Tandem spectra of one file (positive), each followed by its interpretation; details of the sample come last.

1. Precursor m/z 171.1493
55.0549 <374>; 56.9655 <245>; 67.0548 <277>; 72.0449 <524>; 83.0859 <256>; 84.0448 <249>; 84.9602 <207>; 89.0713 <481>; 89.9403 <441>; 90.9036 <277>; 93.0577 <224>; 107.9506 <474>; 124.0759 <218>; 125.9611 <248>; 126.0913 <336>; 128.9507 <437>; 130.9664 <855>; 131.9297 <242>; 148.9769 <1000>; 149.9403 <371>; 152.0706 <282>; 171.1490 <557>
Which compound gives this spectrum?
Best ion formula, uncertain: C9H19N2O+. This scan alone may not settle the call. Much of the strong signal is not assigned to this ion. Observed at 0.3 min.

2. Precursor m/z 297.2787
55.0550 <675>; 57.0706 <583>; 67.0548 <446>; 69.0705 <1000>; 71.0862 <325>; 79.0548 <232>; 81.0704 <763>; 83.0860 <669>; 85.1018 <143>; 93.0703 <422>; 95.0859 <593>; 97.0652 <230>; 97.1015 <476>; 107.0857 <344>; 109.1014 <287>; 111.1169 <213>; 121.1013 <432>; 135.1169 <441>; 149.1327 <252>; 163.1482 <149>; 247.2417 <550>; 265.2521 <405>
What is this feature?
Tentatively the lipid FA 18:1 methyl ester (C19H36O2, [M+H]+). Observed at 0.4 min.

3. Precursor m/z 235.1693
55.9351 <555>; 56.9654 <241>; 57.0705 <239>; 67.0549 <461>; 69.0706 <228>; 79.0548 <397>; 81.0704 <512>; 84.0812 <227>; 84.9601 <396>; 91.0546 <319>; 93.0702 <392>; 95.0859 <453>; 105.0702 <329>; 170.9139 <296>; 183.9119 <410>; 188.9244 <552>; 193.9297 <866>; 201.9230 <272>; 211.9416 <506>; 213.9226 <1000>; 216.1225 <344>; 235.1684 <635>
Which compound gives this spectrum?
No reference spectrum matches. No confident formula. Fragments with one fitting formula: 95.0859 C7H11+, 81.0704 C6H9+, 67.0549 C5H7+. Observed at 0.4 min.

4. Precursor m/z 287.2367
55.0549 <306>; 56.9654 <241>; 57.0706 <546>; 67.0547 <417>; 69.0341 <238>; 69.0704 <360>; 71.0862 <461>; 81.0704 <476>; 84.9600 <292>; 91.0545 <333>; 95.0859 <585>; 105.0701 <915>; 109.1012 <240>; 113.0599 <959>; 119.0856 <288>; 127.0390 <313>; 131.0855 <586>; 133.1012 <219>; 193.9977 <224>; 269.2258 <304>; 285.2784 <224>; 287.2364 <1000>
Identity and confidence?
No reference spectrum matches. No confident formula. Neutral losses: H2O to 269.2258. Fragments with one fitting formula: 131.0855 C10H11+, 105.0701 C8H9+, 95.0859 C7H11+. Observed at 0.3 min.

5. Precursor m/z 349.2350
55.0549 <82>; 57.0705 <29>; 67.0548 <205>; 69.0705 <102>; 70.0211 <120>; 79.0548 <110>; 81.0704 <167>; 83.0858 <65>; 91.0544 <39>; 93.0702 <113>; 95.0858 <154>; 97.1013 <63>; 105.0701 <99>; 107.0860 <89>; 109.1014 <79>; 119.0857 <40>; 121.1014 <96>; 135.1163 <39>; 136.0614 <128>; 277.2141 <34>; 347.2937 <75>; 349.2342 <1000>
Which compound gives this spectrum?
C19H34NaO4+; most likely C19H34O4 as [M+Na]+. No structure assigned. Observed at 0.3 min.

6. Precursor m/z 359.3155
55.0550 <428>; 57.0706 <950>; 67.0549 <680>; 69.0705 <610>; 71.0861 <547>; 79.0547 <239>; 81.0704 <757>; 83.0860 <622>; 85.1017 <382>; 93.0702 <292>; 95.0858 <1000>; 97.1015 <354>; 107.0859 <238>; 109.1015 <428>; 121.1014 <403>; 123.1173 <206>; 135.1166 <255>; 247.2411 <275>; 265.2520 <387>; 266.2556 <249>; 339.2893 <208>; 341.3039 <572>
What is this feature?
Tentatively the lipid MG 18:0 (C21H42O4, [M+H]+). Observed at 0.4 min.

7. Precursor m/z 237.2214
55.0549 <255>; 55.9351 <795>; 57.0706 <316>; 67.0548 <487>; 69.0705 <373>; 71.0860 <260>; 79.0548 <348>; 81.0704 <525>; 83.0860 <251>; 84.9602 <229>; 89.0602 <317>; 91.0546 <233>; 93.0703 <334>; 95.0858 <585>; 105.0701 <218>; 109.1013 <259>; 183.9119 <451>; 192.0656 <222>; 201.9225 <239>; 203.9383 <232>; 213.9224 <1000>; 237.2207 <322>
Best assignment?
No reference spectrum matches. No confident formula. Fragments with one fitting formula: 95.0858 C7H11+, 81.0704 C6H9+, 67.0548 C5H7+. Observed at 0.4 min.

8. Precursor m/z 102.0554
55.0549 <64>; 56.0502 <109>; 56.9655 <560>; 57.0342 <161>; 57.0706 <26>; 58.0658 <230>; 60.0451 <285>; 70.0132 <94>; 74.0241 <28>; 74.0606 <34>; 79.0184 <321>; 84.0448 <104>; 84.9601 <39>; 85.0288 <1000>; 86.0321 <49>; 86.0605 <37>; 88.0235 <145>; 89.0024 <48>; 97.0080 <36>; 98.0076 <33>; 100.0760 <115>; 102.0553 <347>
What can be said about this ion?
Fragment formulas: 85.0288 C4H5O2+, 60.0451 C2H6NO+, 58.0658 C3H8N+, 57.0342 C3H5O+. C4H8NO2+; most likely C4H7NO2 as [M+H]+. No structure assigned. Observed at 0.4 min.
Possible structures for C4H7NO2 [M+H]+ (probability): Acetoacetamide, CC(=O)CC(N)=O: 0.21; 4-aminooxolan-2-one, NC1COC(=O)C1: 0.11; Diacetamide, CC(=O)NC(C)=O: 0.06; 5-aminooxolan-2-one, NC1CCC(=O)O1: 0.04; none of these: 0.58

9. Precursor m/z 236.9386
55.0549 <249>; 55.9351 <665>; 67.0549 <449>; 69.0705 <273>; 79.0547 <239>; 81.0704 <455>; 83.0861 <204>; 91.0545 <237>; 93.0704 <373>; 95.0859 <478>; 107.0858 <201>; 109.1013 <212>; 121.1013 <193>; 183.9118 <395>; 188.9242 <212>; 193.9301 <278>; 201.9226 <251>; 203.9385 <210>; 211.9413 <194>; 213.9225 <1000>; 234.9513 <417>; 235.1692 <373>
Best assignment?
Likely inorganic or metal-containing ion. This scan alone may not settle the call. Observed at 0.3 min.

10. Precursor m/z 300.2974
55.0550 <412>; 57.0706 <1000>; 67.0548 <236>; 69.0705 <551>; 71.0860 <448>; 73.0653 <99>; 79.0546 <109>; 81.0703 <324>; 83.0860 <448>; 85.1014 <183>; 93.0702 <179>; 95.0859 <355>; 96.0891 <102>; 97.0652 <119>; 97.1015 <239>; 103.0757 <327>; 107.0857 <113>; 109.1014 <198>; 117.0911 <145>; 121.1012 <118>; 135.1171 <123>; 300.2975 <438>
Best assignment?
C19H39O2+; most likely C19H38O2 as [M+H]+. No structure assigned. What was isolated is the M+1 isotope of that ion. Observed at 0.4 min.

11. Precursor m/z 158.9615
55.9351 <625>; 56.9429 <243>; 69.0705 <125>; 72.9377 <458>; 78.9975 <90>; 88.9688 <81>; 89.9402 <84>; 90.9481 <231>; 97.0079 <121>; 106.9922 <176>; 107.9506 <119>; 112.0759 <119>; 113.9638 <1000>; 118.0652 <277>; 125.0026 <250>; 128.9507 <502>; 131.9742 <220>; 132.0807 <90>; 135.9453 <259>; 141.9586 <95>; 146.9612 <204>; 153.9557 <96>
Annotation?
Likely inorganic or metal-containing ion. Observed at 0.4 min.

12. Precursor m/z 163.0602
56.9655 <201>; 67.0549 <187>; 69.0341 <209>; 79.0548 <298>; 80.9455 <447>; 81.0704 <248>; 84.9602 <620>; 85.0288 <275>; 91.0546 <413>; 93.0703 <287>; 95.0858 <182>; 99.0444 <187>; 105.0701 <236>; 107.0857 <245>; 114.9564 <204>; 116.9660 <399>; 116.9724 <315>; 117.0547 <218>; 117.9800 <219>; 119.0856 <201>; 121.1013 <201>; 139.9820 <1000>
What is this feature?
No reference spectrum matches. No confident formula. Neutral losses: CH2O2 to 117.0547, CH2O2 + H2O to 99.0444. Fragments with one fitting formula: 117.0547 C5H9O3+, 93.0703 C7H9+, 85.0288 C4H5O2+. Observed at 0.3 min.

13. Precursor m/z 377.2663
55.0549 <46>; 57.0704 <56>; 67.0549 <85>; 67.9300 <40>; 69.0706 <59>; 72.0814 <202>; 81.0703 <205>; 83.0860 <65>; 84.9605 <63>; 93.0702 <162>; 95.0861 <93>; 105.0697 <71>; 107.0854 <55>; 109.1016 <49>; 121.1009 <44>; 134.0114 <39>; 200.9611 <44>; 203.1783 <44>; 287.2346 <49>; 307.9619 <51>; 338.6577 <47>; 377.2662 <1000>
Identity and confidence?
Best ion formula, uncertain: C21H38NaO4+. Observed at 0.3 min.

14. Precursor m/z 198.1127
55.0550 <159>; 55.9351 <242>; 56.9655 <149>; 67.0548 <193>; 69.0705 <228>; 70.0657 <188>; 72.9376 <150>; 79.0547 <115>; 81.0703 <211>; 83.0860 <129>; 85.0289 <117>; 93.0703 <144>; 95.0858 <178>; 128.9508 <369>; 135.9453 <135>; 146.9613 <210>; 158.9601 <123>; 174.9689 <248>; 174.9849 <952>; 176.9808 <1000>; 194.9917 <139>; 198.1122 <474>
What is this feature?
Composition C10H16NO3+; not identified further. Much of the strong signal is not assigned to this ion. Observed at 0.3 min.

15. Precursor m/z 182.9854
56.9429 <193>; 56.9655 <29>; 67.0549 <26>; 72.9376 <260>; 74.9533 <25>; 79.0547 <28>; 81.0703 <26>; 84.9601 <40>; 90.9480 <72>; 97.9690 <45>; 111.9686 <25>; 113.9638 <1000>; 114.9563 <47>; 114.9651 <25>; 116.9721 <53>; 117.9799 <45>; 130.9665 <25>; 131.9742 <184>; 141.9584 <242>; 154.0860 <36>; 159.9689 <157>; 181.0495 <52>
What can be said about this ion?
Likely iron adduct ion: FeC5H7N2O2+. Observed at 0.4 min.

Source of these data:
Acquired on: Q Exactive Plus
Method: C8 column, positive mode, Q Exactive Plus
Run type: blank
Study: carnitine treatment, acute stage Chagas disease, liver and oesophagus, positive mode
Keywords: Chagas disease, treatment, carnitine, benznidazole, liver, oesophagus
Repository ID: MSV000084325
